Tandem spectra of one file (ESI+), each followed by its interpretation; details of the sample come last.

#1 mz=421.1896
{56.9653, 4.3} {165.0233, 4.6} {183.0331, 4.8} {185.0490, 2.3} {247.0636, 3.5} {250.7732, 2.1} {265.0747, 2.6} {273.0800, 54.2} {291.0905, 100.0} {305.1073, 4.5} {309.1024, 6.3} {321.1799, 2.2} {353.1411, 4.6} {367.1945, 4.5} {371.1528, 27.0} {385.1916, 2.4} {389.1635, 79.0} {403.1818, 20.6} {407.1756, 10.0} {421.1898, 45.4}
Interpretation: Precursor loses CH4O to 389.1635. Tentative formulas, best first: C20H29N4O4S+ (79% of fragment height). RT = 10.3 min Energy setting: 32.

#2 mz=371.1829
{283.1332, 0.7}[C18H19O3+ loss of C2H9NaO2] {301.1396, 1.0} {353.1729, 5.0}[C20H26NaO4+ loss of H2O] {371.1830, 100.0}[C20H28NaO5+ (precursor)]
Interpretation: C20H28NaO5+; most likely C20H28O5 as [M+Na]+. No structure assigned. RT = 10.3 min Energy setting: 32.
Candidates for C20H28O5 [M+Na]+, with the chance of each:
- Isocohumulone, CC(C)=CCC(=O)C1(O)C(O)=C(C(=O)C(C)C)C(=O)C1CC=C(C)C (0.25)
- C=C(C)C1CC2(O)C(CC3C(=O)C(C(=O)C(C)C)=C(O)C32O)C1(C)C (0.13)
- other (0.62)

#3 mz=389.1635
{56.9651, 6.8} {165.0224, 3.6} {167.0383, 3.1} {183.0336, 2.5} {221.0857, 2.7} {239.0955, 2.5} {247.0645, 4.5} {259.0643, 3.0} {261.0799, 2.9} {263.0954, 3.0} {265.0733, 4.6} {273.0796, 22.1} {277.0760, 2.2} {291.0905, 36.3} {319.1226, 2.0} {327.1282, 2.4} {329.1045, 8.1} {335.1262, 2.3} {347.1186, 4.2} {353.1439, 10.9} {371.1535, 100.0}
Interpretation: Reads as metal adduct ion. RT = 10.3 min Energy setting: 32.

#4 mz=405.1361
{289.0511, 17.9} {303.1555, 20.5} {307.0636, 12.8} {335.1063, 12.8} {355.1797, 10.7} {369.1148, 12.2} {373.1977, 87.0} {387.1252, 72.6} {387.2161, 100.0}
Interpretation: Precursor loses H2O to 387.1252. The spectrum may be mixed. RT = 10.3 min Energy setting: 32.

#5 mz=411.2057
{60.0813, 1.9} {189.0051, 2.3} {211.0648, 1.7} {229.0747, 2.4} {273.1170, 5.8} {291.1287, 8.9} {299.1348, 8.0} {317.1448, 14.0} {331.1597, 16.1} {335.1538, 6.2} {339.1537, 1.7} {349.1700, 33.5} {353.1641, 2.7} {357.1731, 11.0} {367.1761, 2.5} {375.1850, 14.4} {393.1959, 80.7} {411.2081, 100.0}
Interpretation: Precursor loses H2O to 393.1959, 2 H2O to 375.1850. Tentative formulas, best first: C19H31N4O4S+ (80% of fragment height). RT = 10.3 min Energy setting: 32.

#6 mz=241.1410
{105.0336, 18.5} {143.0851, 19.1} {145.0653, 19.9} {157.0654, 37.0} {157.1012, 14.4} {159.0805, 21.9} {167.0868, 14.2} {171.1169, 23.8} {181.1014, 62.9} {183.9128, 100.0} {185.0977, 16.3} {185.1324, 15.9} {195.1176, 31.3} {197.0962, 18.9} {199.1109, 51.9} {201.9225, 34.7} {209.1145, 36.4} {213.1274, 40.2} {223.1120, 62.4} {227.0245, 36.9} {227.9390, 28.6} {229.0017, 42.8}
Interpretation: Precursor loses CH4O to 209.1145. RT = 10.4 min Energy setting: 32.

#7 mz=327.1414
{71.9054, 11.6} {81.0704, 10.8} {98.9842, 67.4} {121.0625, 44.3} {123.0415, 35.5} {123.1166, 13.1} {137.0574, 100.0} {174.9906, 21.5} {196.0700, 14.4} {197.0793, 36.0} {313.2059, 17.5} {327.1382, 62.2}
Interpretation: Tentative formulas, best first: C14H24NaO7+ (73% of fragment height). If right, neutral C14H24O7, [M+Na]+. Under C14H24NaO7+: assigned ions: 197.0793 C8H14NaO4+, 137.0574 C6H10NaO2+, 123.1166 C9H15+, 123.0415 C5H8NaO2+, 121.0625 C6H10NaO+, 81.0704 C6H9+. RT = 10.4 min Energy setting: 32.

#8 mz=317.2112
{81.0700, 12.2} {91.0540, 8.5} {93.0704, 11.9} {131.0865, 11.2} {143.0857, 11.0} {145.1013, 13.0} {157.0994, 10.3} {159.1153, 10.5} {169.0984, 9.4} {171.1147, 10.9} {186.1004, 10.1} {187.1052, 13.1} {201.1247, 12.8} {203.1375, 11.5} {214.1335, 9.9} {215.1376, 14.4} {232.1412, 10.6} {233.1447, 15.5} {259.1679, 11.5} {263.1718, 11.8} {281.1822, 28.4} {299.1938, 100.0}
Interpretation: Fragments with one fitting formula: 145.1013 C11H13+, 143.0857 C11H11+, 93.0704 C7H9+, 91.0540 C7H7+, 81.0700 C6H9+. The spectrum may be mixed. RT = 10.4 min Energy setting: 32.

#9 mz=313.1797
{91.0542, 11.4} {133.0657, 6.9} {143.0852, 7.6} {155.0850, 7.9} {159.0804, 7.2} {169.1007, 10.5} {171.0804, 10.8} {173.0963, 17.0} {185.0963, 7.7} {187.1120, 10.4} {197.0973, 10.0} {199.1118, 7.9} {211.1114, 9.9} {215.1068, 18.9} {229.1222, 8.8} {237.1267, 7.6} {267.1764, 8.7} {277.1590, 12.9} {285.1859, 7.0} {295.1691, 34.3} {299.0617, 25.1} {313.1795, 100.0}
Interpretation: Precursor loses H2O to 295.1691, CO to 285.1859, 2 H2O to 277.1590. Fragments with one fitting formula: 143.0852 C11H11+, 91.0542 C7H7+. RT = 10.4 min Energy setting: 32.

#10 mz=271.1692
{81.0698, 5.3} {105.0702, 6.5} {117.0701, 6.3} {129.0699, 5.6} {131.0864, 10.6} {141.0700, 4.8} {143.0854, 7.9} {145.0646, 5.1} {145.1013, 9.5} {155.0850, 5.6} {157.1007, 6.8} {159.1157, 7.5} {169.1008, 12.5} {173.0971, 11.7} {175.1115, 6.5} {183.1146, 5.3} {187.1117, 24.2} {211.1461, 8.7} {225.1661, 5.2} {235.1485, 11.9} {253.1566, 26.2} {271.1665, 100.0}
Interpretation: Precursor loses 2 H2O to 235.1485. Fragments with one fitting formula: 169.1008 C13H13+, 145.1013 C11H13+, 143.0854 C11H11+, 141.0700 C11H9+, 129.0699 C10H9+, 117.0701 C9H9+, 105.0702 C8H9+, 81.0698 C6H9+. RT = 10.4 min Energy setting: 32.

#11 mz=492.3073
{95.0607, 5.4}[C5H7N2+] {110.0714, 65.6}[C5H8N3+] {138.1033, 7.7}[C7H12N3+] {147.0829, 4.1} {156.0476, 3.7} {156.0771, 100.0}[C6H10N3O2+] {166.0898, 4.2} {400.8772, 3.7} {430.3056, 9.9}[C25H40N3O3+ loss of CH2O3] {446.3058, 3.9} {474.2978, 11.5}[C26H40N3O5+ loss of H2O] {489.8954, 3.9} {492.3065, 91.6}[C26H42N3O6+ (precursor)]
Interpretation: C26H42N3O6+; most likely C26H41N3O6 as [M+H]+. No structure assigned. RT = 10.4 min Energy setting: 32.
Candidates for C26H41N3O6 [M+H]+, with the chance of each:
- CCCCCC(O)C=CC1C(O)CC(=O)C1CCCCCCC(=O)NC(Cc1cnc[nH]1)C(=O)O (in silico) (0.17)
- other (0.83)

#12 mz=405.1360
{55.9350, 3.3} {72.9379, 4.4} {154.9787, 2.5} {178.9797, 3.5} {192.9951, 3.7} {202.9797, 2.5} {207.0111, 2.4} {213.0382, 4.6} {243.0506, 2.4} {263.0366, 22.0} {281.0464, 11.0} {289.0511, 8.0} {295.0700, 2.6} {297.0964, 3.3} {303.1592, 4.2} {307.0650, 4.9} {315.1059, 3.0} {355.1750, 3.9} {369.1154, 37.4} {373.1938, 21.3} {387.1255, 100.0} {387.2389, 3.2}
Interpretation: Precursor loses H2O to 387.1255, 2 H2O to 369.1154. RT = 10.4 min Energy setting: 32.

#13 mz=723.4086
{355.1801, 2.9} {373.1983, 100.0}[C20H30NaO5+]
Interpretation: Tentative composition C40H60NaO10+. RT = 10.4 min Energy setting: 32.

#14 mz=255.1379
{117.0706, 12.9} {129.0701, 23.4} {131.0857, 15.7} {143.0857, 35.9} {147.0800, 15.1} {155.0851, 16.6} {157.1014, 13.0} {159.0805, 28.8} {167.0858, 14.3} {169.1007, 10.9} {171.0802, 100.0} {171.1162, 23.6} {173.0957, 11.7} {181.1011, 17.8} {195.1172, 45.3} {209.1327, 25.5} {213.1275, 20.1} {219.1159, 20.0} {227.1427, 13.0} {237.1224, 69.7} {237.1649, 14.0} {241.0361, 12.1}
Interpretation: Precursor loses 2 H2O to 219.1159, C2H2O to 213.1275, CH2O2 to 209.1327, C2H4O2 to 195.1172. Fragments with one fitting formula: 169.1007 C13H13+, 157.1014 C12H13+, 143.0857 C11H11+, 131.0857 C10H11+, 129.0701 C10H9+. RT = 10.4 min Energy setting: 32.

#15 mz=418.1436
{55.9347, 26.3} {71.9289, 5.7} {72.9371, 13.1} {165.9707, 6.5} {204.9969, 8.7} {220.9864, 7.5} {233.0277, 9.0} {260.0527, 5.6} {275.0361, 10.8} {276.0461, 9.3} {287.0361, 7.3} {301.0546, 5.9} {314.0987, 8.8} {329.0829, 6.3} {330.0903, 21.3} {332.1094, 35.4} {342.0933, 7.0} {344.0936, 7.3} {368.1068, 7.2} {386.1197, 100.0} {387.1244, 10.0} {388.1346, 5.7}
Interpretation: Reads as iron adduct ion (FeC18H33NO4Cl+). RT = 10.4 min Energy setting: 32.

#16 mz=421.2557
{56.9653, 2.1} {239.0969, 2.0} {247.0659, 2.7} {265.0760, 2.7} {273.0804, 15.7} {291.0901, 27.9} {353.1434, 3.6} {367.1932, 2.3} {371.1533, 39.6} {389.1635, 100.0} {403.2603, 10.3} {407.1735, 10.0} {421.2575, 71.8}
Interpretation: Tentative composition C22H38NaO6+. A better scan would help confirm this. Much of the strong signal is not assigned to this ion. The spectrum may be mixed. RT = 10.4 min Energy setting: 32.

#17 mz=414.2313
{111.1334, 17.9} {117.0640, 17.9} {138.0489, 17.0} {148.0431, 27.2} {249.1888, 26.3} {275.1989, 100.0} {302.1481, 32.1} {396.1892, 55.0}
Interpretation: Ion formula C21H36NO5S+; adduct and structure open. A better scan would help confirm this. RT = 10.4 min Energy setting: 32.

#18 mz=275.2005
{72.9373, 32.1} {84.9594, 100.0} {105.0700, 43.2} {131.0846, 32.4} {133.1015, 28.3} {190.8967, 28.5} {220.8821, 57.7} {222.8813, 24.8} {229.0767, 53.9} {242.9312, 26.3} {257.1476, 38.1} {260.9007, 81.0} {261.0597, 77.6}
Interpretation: Ion formula C18H27O2+; adduct and structure open. A better scan would help confirm this. Much of the strong signal is not assigned to this ion. RT = 10.4 min Energy setting: 32.

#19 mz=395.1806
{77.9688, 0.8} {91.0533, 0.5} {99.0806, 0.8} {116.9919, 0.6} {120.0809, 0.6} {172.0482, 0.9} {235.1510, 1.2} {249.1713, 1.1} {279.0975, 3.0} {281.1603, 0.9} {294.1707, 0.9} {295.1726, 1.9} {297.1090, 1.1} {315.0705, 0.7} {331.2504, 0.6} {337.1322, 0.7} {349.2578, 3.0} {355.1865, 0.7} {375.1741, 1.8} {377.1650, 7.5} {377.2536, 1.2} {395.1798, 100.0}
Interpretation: Precursor loses HF to 375.1741. Fragments with one fitting formula: 120.0809 C8H10N+, 99.0806 C6H11O+. RT = 10.5 min Energy setting: 32.

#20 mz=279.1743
{81.0699, 1.8}[C6H9+ loss of C14H14O] {145.1020, 2.0}[C11H13+ loss of C9H10O] {149.0233, 4.2} {167.0852, 2.3}[C13H11+ loss of C7H12O] {169.1011, 2.3}[C13H13+ loss of C7H10O] {181.1015, 3.5}[C14H13+ loss of C6H10O] {183.1178, 2.2}[C14H15+ loss of C6H8O] {195.1178, 5.0}[C15H15+ loss of C5H8O] {197.0955, 2.4}[C14H13O+ loss of C6H10] {197.1326, 5.9}[C15H17+ loss of C5H6O] {205.1008, 2.4}[C16H13+ loss of C4H10O] {209.0963, 2.1}[C15H13O+ loss of C5H10] {209.1367, 2.4} {211.1118, 1.9}[C15H15O+ loss of C5H8] {219.1179, 3.3}[C17H15+ loss of C3H8O] {221.1324, 2.3}[C17H17+ loss of C3H6O] {223.1096, 7.9} {235.1484, 3.4}[C18H19+ loss of C2H4O] {237.1205, 3.4} {251.1854, 3.6} {261.1633, 9.8}[C20H21+ loss of H2O] {279.1745, 100.0}[C20H23O+ (precursor)]
Interpretation: Tentatively the lipid FA 20:8 (C20H24O2, [M+H-H2O]+). RT = 10.5 min Energy setting: 32.

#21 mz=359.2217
{81.0699, 13.9}[C6H9+] {85.0653, 11.0}[C5H9O+] {93.0700, 13.9}[C7H9+] {95.0862, 12.9}[C7H11+] {105.0699, 12.4}[C8H9+] {117.0698, 10.4}[C9H9+] {131.0858, 14.6}[C10H11+] {135.0804, 11.7}[C9H11O+] {143.0859, 12.3}[C11H11+] {145.1010, 15.1}[C11H13+] {157.1013, 11.4}[C12H13+] {159.1170, 10.5}[C12H15+] {169.1008, 13.2}[C13H13+ loss of C9H18O4] {171.1180, 10.9} {181.1013, 11.2}[C14H13+ loss of C8H18O4] {183.1181, 13.1} {287.2012, 13.1}[C19H27O2+ loss of C3H4O2] {305.1920, 17.2} {313.2138, 11.3} {323.2002, 48.5}[C22H27O2+ loss of 2 H2O] {341.2115, 76.1}[C22H29O3+ loss of H2O] {359.2239, 100.0}[C22H31O4+ (precursor)]
Interpretation: C22H31O4+; most likely C22H32O5 as [M+H-H2O]+. No structure assigned. RT = 10.5 min Energy setting: 32.
Candidates, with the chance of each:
- Canrenoic acid, CC12CCC(=O)C=C1C=CC1C2CCC2(C)C1CCC2(O)CCC(=O)O as [M+H]+ (0.17)
- O=C(O)CCCC=CCC1C(=O)CC(O)C1C=CC(O)CC1C=CCCC1 as [M+H-H2O]+ (0.07)
- 17-hydroxy-E4-neuroprostane, CCC=CCC(O)C=CC1C(O)CC(=O)C1CC=CCC=CCCC(=O)O as [M+H-H2O]+ (0.05)
- CC#CCC(C)(C)C(O)C=CC1C(O)CC(=O)C1CC=CCCCC(=O)O as [M+H-H2O]+ (0.04)
- CCC=CCC1C(=O)CC(O)C1C=CC(O)CC=CCC=CCCC(=O)O as [M+H-H2O]+ (0.03)
- other (0.64)

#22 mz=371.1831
{283.1269, 0.8} {301.1380, 1.1} {353.1721, 5.9}[C20H26NaO4+ loss of H2O] {371.1825, 100.0}[C20H28NaO5+ (precursor)]
Interpretation: C20H28NaO5+; most likely C20H28O5 as [M+Na]+. No structure assigned. RT = 10.5 min Energy setting: 32.
Candidates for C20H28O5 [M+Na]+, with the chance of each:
- Isocohumulone, CC(C)=CCC(=O)C1(O)C(O)=C(C(=O)C(C)C)C(=O)C1CC=C(C)C (0.25)
- C=C(C)C1CC2(O)C(CC3C(=O)C(C(=O)C(C)C)=C(O)C32O)C1(C)C (0.13)
- other (0.62)

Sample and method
Instrument: Thermo Q Exactive HF-X Orbitrap
This injection: run type: pooled QC; material: Seminal plasma; chromatography: Reversed phase; Acquity UPLC HSS T3 C18 (100 x 2.1mm, 1.8um)
Dataset: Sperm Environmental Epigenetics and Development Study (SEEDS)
